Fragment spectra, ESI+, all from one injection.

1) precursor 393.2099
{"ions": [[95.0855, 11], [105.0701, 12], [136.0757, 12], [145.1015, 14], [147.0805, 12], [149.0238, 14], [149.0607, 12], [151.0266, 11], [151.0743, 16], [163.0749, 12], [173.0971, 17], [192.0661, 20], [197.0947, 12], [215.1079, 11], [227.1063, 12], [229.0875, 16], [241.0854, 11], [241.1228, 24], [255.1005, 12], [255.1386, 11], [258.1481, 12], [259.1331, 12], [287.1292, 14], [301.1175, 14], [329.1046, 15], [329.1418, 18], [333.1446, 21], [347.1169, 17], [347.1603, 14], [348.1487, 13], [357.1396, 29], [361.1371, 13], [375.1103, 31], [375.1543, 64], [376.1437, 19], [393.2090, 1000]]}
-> The ion is C16H34NaO9+. This ion alone may not settle the call. RT 219 s.

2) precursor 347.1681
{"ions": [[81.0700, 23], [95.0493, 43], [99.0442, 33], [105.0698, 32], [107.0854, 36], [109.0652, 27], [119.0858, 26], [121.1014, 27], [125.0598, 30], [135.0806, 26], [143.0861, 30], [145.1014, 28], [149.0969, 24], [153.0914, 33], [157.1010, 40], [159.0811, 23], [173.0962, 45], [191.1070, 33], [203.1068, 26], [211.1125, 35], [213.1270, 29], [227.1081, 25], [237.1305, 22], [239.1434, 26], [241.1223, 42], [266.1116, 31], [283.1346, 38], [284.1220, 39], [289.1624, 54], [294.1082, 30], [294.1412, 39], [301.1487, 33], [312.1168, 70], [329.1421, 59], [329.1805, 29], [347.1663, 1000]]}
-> Likely formula C14H28O8 ([M+Na]+, ion C14H28NaO8+). This ion alone may not settle the call. RT 266 s.
Peak assignments: 347.1663 C14H28NaO8+ (precursor); 289.1624 C12H26NaO6+ (loss of C2H2O2); 203.1068 C13H15O2+; 191.1070 C12H15O2+; 173.0962 C12H13O+; 159.0811 C11H11O+; 157.1010 C12H13+; 153.0914 C9H13O2+; 149.0969 C10H13O+; 145.1014 C11H13+; 143.0861 C11H11+; 135.0806 C9H11O+; 125.0598 C7H9O2+; 121.1014 C9H13+; 119.0858 C9H11+; 109.0652 C7H9O+; 107.0854 C8H11+; 105.0698 C8H9+; 99.0442 C5H7O2+; 95.0493 C6H7O+; 81.0700 C6H9+

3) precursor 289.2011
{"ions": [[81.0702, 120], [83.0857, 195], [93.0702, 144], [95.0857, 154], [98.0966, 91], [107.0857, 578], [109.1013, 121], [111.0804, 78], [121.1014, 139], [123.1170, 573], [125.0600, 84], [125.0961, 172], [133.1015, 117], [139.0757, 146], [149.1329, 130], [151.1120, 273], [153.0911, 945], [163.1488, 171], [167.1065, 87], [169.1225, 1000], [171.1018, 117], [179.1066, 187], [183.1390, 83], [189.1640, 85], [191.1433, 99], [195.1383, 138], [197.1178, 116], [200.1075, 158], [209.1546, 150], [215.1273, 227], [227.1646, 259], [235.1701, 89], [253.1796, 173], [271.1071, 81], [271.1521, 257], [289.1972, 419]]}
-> Likely formula C15H28O5 ([M+H]+, ion C15H29O5+). RT 276 s.
Peak assignments: 253.1796 C15H25O3+ (loss of 2 H2O); 235.1701 C15H23O2+ (loss of 3 H2O); 227.1646 C13H23O3+ (loss of C2H6O2); 215.1273 C11H19O4+ (loss of C4H10O); 209.1546 C13H21O2+ (loss of C2H8O3); 195.1383 C12H19O2+ (loss of C3H10O3); 191.1433 C13H19O+ (loss of C2H10O4); 189.1640 C14H21+; 183.1390 C11H19O2+; 171.1018 C9H15O3+; 169.1225 C10H17O2+; 163.1488 C12H19+; 153.0911 C9H13O2+; 151.1120 C10H15O+; 149.1329 C11H17+; 139.0757 C8H11O2+; 133.1015 C10H13+; 125.0961 C8H13O+; 125.0600 C7H9O2+; 123.1170 C9H15+; 121.1014 C9H13+; 111.0804 C7H11O+; 109.1013 C8H13+; 107.0857 C8H11+; 95.0857 C7H11+; 93.0702 C7H9+; 83.0857 C6H11+; 81.0702 C6H9+

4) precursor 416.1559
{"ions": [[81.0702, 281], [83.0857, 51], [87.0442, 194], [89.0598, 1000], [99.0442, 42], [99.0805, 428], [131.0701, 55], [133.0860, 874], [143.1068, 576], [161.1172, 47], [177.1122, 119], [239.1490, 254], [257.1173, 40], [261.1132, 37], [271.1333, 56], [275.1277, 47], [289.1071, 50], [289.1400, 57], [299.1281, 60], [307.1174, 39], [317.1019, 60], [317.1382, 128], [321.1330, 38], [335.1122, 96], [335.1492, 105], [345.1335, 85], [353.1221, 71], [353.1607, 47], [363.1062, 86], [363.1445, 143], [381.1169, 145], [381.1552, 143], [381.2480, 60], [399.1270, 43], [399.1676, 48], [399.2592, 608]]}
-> Small ions: 143.1068 C8H15O2+, 133.0860 C6H13O3+, 99.0805 C6H11O+, 89.0598 C4H9O2+, 87.0442 C4H7O2+, 83.0857 C6H11+, 81.0702 C6H9+. Often a marker: 133.0860 (polyethylene glycol unit), 89.0598 (polyethylene glycol unit); isomers are possible. RT 281 s.

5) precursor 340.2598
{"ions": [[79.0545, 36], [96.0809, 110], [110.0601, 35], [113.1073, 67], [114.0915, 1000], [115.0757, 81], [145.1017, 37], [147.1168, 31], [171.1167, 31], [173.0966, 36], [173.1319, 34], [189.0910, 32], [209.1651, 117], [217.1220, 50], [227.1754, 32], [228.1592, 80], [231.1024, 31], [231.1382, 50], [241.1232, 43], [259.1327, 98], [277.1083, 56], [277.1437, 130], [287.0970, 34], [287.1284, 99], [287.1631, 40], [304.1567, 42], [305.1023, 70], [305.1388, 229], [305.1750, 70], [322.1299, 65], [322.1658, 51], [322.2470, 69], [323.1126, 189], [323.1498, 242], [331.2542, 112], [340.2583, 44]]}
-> Likely formula C18H33N3O3 ([M+H]+, ion C18H34N3O3+). RT 312 s.
Structure candidates for C18H33N3O3 [M+H]+, most likely first: O=C1CCCCCNC(=O)CCCCCNC(=O)CCCCCN1, p=0.25; something else, p=0.75
Peak assignments: 340.2583 C18H34N3O3+ (precursor); 228.1592 C12H22NO3+; 209.1651 C12H21N2O+; 115.0757 C6H11O2+; 114.0915 C6H12NO+; 113.1073 C6H13N2+; 96.0809 C6H10N+

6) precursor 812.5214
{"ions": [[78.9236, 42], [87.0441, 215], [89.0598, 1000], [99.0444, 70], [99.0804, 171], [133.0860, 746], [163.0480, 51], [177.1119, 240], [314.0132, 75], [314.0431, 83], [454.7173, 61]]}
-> Likely formula C36H74O18 ([M+NH4]+, ion C36H78NO18+). RT 362 s.
Structure candidates for C36H74O18 [M+NH4]+, most likely first: CCC(COCCOCCOCCOCCOCCO)(COCCOCCOCCOCCOCCO)COCCOCCOCCOCCOCCO, p=0.30; CCC(COCCOCCOCCOCCO)(COCCOCCOCCOCCO)COCCOCCOCCOCCOCCOCCOCCO (in silico), p=0.05; CCC(CO)(COCCOCCOCCOCCOCCOCCOCCO)COCCOCCOCCOCCOCCOCCOCCOCCO (in silico), p=0.04; something else, p=0.61
Peak assignments: 177.1119 C8H17O4+; 133.0860 C6H13O3+; 99.0804 C6H11O+; 99.0444 C5H7O2+; 89.0598 C4H9O2+; 87.0441 C4H7O2+

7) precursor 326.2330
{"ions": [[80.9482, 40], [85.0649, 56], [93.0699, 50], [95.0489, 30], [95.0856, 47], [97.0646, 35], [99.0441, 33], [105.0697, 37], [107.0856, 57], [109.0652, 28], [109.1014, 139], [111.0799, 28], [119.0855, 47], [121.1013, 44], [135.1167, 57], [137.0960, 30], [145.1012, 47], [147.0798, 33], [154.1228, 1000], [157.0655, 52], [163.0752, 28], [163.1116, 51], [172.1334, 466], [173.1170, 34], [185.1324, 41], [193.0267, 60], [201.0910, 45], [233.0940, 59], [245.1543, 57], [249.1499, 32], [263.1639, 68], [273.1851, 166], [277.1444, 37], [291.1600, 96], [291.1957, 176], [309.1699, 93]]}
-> Likely formula C18H31NO4 ([M+H]+, ion C18H32NO4+). RT 472 s.
Peak assignments: 291.1957 C18H27O3+ (loss of H2O + NH3); 273.1851 C18H25O2+ (loss of 2 H2O + NH3); 263.1639 C16H23O3+ (loss of C2H9NO); 245.1543 C16H21O2+ (loss of C2H11NO2); 172.1334 C9H18NO2+; 163.1116 C11H15O+; 157.0655 C11H9O+; 154.1228 C9H16NO+; 145.1012 C11H13+; 135.1167 C10H15+; 121.1013 C9H13+; 119.0855 C9H11+; 109.1014 C8H13+; 107.0856 C8H11+; 95.0856 C7H11+; 93.0699 C7H9+; 85.0649 C5H9O+

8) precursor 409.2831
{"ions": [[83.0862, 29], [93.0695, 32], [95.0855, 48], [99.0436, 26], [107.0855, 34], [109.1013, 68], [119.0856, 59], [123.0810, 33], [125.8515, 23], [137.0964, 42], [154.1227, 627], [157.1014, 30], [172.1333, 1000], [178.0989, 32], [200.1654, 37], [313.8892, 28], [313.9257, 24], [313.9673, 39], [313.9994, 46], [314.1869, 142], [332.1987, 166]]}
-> Small ions: 172.1333 C9H18NO2+, 154.1227 C9H16NO+, 119.0856 C9H11+, 109.1013 C8H13+. RT 568 s.

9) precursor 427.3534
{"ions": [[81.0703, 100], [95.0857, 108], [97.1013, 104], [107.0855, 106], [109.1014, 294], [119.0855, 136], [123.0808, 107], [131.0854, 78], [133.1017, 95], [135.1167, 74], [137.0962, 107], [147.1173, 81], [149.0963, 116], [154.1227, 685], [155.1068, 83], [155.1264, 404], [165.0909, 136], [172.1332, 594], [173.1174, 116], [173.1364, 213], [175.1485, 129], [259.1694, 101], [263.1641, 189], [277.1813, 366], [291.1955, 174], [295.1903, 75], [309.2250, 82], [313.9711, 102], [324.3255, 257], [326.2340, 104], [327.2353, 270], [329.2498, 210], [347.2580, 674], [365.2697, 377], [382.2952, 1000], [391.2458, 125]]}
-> Candidate ion formulas, none certain: C24H47N2O4+, score 0.12. Neutral losses: C2H7N to 382.2952. Small ions: 173.1174 C9H17O3+, 172.1332 C9H18NO2+, 155.1068 C9H15O2+, 154.1227 C9H16NO+, 149.0963 C10H13O+, 147.1173 C11H15+, 137.0962 C9H13O+, 135.1167 C10H15+, 133.1017 C10H13+, 131.0854 C10H11+, 123.0808 C8H11O+, 119.0855 C9H11+, 109.1014 C8H13+, 107.0855 C8H11+, 97.1013 C7H13+, 95.0857 C7H11+, 81.0703 C6H9+. RT 595 s.

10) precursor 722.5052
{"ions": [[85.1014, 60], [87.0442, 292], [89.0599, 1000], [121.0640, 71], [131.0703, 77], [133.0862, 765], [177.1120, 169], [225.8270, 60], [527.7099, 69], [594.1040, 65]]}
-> Likely formula C37H68O12 ([M+NH4]+, ion C37H72NO12+). RT 622 s.
Structure candidates for C37H68O12 [M+NH4]+, most likely first: CCCCCCCCCc1ccc(OCCOCCOCCOCCOCCOCCOCCOCCOCCOCCOCCO)cc1, p=0.50; something else, p=0.50
Peak assignments: 177.1120 C8H17O4+; 133.0862 C6H13O3+; 131.0703 C6H11O3+; 121.0640 C8H9O+; 89.0599 C4H9O2+; 87.0442 C4H7O2+; 85.1014 C6H13+

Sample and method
Source given for the study: environmental samples
MS platform: Q Exactive
Setting: coral reef
Material: reef water dissolved organic matter
Project: Moorea2021 Diel PearlJam Recharge
Accession: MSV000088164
